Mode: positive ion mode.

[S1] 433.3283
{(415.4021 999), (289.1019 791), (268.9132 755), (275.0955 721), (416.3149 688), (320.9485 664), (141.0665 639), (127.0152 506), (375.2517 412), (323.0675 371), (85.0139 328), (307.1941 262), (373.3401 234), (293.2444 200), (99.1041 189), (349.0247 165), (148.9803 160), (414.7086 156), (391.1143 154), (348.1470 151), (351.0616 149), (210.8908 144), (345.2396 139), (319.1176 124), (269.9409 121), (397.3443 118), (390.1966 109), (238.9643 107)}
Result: Ion formula probably C27H45O4+. This scan alone may not settle the call. Much of the strong signal is not assigned to this ion. Observed at 4919 s.

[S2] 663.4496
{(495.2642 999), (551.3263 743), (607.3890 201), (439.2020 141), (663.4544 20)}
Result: Tentatively Tris(2,4-di-tert-butylphenyl)phosphate, CC(C)(C)c1ccc(OP(=O)(Oc2ccc(C(C)(C)C)cc2C(C)(C)C)Oc2ccc(C(C)(C)C)cc2C(C)(C)C)c(C(C)(C)C)c1 (C42H63O4P, [M+H]+). Class: Organic phosphoric acids and derivatives. Estimated probability 0.54. Observed at 4923 s.
Peak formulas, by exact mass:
  663.4544: precursor
  607.3890: C38H56O4P+ (C4H8 lost)
  551.3263: C34H48O4P+ (C8H16 lost)
  495.2642: C30H40O4P+ (C12H24 lost)
  439.2020: C26H32O4P+
Possible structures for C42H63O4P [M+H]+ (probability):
  Tris(2,4-di-tert-butylphenyl)phosphate, CC(C)(C)c1ccc(OP(=O)(Oc2ccc(C(C)(C)C)cc2C(C)(C)C)Oc2ccc(C(C)(C)C)cc2C(C)(C)C)c(C(C)(C)C)c1 0.54
  tris(3,5-ditert-butylphenyl) phosphate, CC(C)(C)c1cc(OP(=O)(Oc2cc(C(C)(C)C)cc(C(C)(C)C)c2)Oc2cc(C(C)(C)C)cc(C(C)(C)C)c2)cc(C(C)(C)C)c1 0.04
  not listed 0.42

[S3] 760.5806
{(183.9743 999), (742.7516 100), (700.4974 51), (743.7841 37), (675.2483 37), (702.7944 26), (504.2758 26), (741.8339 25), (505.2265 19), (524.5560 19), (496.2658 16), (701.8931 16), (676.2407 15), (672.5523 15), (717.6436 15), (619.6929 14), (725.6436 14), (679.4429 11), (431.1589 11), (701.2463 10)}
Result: Ion formula probably C42H83NO8P+. This scan alone may not settle the call. Much of the strong signal is not assigned to this ion. Observed at 4928 s.

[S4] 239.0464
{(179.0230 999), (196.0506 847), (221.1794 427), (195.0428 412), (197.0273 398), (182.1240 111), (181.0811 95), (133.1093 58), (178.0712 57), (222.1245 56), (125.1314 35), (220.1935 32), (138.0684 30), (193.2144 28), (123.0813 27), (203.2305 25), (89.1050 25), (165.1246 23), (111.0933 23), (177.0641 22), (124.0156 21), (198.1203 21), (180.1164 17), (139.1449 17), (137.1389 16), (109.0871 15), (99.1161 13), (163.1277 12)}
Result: Likely inorganic or metal-containing ion. This scan alone may not settle the call. Estimated probability 0.74. Observed at 4937 s.

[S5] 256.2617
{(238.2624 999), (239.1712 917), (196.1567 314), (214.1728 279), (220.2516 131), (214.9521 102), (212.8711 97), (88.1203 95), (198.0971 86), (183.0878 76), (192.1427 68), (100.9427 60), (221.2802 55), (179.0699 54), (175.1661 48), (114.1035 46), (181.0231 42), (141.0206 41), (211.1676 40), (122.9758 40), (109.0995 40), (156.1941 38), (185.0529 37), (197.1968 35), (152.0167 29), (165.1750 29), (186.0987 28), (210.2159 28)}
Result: Ion formula probably C16H34NO+. Much of the strong signal is not assigned to this ion. Observed at 4951 s.

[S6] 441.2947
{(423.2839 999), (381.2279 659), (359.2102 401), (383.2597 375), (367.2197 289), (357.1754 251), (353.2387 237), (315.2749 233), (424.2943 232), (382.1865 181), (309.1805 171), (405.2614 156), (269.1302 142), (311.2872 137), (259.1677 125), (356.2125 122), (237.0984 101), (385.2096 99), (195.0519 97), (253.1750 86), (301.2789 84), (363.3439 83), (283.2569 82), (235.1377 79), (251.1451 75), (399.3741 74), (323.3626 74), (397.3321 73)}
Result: Ion formula probably C26H42NaO4+. Another ion of the same compound would help confirm this. Observed at 4954 s.

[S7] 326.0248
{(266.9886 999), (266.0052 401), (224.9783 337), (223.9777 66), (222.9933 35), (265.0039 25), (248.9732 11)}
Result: Neutral losses: C2H4O2 to 266.0052. Formula candidates: C12H12N3O4S2+ 0.47. Observed at 4955 s.

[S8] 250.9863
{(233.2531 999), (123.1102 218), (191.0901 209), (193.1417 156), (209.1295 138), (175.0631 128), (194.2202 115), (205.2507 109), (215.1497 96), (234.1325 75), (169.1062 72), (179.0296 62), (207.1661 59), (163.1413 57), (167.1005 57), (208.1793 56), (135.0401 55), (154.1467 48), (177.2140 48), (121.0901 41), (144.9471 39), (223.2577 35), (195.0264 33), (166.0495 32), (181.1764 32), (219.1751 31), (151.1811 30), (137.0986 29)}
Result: Likely inorganic or metal-containing ion. This scan alone may not settle the call. Estimated probability 0.78. Observed at 4957 s.

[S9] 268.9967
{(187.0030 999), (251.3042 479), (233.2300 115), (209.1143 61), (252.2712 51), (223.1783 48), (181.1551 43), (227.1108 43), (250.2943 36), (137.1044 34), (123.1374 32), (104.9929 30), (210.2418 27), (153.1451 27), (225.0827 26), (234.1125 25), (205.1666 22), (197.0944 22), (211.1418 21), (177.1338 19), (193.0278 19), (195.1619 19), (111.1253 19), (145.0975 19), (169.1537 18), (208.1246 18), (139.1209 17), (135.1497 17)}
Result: Probably not a sample metabolite as such: salt cluster ion, C6H9O6Na4+. This scan alone may not settle the call. Estimated probability 0.95. Observed at 4963 s.

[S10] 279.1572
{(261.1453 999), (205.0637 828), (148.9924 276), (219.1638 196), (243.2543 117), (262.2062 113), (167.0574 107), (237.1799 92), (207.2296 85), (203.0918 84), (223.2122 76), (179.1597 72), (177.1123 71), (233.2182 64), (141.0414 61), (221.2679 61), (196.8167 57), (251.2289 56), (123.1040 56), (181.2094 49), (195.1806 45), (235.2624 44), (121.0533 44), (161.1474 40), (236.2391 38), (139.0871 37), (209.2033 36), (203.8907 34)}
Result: Ion formula probably C16H23O4+. Much of the strong signal is not assigned to this ion. Observed at 4966 s.

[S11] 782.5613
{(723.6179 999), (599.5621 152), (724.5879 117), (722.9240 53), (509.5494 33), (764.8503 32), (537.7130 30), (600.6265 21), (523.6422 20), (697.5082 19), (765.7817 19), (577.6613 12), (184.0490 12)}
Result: The ion is C42H82NNaO8P+. This scan alone may not settle the call. Much of the strong signal is not assigned to this ion. Observed at 4968 s.

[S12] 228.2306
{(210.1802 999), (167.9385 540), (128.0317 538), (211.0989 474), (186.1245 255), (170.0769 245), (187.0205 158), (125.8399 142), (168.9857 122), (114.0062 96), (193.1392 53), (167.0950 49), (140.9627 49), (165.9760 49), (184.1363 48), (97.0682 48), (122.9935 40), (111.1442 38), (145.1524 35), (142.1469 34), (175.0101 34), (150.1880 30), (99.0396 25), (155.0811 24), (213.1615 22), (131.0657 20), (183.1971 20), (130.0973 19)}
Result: Ion formula probably C14H30NO+. Much of the strong signal is not assigned to this ion. Observed at 4969 s.

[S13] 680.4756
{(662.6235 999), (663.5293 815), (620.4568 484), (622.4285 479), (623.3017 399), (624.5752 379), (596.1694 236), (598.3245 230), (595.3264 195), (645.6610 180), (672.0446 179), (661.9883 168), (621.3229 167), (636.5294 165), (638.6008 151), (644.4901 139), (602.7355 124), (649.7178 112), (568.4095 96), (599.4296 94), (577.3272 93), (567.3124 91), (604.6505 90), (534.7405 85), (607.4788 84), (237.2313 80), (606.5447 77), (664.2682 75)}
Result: Ion formula probably C42H67NO4P+. Another ion of the same compound would help confirm this. Observed at 4972 s.

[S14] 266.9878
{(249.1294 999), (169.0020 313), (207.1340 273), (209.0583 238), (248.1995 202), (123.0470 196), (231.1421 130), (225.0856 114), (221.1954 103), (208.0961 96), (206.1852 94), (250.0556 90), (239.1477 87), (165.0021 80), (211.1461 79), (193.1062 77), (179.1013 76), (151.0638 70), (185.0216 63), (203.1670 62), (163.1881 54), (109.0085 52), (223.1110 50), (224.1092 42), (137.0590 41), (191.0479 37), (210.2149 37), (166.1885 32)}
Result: Likely inorganic or metal-containing ion. This scan alone may not settle the call. Estimated probability 0.78. Observed at 4974 s.

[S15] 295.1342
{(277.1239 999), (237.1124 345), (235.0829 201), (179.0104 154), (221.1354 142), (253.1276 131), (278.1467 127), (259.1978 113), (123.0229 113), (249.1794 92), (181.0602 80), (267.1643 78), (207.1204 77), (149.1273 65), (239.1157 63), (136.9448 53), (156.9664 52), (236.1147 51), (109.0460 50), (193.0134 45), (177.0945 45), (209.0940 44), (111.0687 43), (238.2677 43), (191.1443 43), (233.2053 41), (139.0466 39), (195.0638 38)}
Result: Neutral losses: H2O to 277.1239, C2H2O3 to 221.1354. Observed at 4979 s.

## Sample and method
Sample origin: Homo sapiens
Acquired on: LTQ Orbitrap Velos
Treatment: MERS-CoV delta35 mutant infection
Time: 0 hours
Method: lipidomics, positive mode
Material: Calu-3 2B4 cells
Data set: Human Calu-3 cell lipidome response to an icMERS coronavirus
